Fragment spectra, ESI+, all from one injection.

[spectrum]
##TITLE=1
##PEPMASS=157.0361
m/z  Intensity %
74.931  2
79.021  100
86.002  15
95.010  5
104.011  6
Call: Ion formula C4H13O2S2+; adduct and structure open. This scan alone may not settle the call. tR 50 s.
Peaks: 79.021 = C2H7OS+

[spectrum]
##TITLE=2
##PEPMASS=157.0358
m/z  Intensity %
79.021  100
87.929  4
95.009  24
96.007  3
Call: Best ion formula, uncertain: C4H13O2S2+. This scan alone may not settle the call. tR 63 s.
Peaks: 79.021 = C2H7OS+

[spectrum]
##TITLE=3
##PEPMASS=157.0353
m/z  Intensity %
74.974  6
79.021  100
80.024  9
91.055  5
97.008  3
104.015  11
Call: Ion formula C4H13O2S2+; adduct and structure open. This scan alone may not settle the call. tR 86 s.
Peaks: 79.021 = C2H7OS+

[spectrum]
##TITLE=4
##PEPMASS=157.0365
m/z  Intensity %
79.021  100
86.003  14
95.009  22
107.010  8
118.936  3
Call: Ion formula C4H13O2S2+; adduct and structure open. This scan alone may not settle the call. tR 90 s.
Peaks: 79.021 = C2H7OS+

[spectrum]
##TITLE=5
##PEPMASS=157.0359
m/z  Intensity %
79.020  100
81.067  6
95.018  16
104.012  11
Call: Ion formula C4H13O2S2+; adduct and structure open. This scan alone may not settle the call. tR 92 s.
Peaks: 79.020 = C2H7OS+; 95.018 = C2H7O2S+

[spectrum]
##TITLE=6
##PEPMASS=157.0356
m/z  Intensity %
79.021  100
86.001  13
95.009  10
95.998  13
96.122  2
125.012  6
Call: Ion formula C4H13O2S2+; adduct and structure open. This scan alone may not settle the call. tR 104 s.
Peaks: 79.021 = C2H7OS+

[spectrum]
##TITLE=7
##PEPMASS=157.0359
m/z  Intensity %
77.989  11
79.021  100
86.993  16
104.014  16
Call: Ion formula C4H13O2S2+; adduct and structure open. This scan alone may not settle the call. tR 106 s.
Peaks: 79.021 = C2H7OS+

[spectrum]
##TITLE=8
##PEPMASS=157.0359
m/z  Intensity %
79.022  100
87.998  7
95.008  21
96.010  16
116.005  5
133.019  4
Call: Ion formula C4H13O2S2+; adduct and structure open. This scan alone may not settle the call. tR 118 s.
Peaks: 79.022 = C2H7OS+

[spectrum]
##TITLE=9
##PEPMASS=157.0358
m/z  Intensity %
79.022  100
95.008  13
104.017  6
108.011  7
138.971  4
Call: Ion formula C4H13O2S2+; adduct and structure open. This scan alone may not settle the call. tR 125 s.
Peaks: 79.022 = C2H7OS+

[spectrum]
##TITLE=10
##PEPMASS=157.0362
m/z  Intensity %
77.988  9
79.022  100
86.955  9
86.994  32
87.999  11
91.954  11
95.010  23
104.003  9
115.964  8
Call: Best ion formula, uncertain: C4H13O2S2+. This scan alone may not settle the call. tR 487 s.
Peaks: 79.022 = C2H7OS+

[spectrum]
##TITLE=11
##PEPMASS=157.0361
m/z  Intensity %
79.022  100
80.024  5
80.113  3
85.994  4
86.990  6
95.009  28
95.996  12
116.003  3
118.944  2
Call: Best ion formula, uncertain: C4H13O2S2+. This scan alone may not settle the call. tR 489 s.
Peaks: 79.022 = C2H7OS+

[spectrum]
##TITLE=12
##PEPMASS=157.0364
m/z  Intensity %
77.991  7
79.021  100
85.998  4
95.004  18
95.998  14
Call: Best ion formula, uncertain: C4H13O2S2+. This scan alone may not settle the call. tR 490 s.
Peaks: 79.021 = C2H7OS+

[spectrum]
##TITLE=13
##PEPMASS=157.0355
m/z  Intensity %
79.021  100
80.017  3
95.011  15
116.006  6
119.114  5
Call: Ion formula C4H13O2S2+; adduct and structure open. This scan alone may not settle the call. tR 492 s.
Peaks: 79.021 = C2H7OS+

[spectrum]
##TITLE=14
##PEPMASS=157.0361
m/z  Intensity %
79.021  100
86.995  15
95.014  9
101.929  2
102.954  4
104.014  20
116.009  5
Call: Ion formula C4H13O2S2+; adduct and structure open. This scan alone may not settle the call. tR 494 s.
Peaks: 79.021 = C2H7OS+

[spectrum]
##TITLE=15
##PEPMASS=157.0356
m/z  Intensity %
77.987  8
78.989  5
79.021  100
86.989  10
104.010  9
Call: Ion formula C4H13O2S2+; adduct and structure open. This scan alone may not settle the call. tR 498 s.
Peaks: 79.021 = C2H7OS+

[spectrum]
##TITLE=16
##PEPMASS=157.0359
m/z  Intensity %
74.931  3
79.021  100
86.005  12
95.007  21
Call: Ion formula C4H13O2S2+; adduct and structure open. This scan alone may not settle the call. tR 499 s.
Peaks: 79.021 = C2H7OS+

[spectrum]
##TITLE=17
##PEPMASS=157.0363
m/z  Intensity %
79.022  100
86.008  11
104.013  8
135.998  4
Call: Ion formula C4H13O2S2+; adduct and structure open. This scan alone may not settle the call. tR 502 s.
Peaks: 79.022 = C2H7OS+

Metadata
Instrument: Maxis II HD Bruker q-TOF
Run type: standard
Study: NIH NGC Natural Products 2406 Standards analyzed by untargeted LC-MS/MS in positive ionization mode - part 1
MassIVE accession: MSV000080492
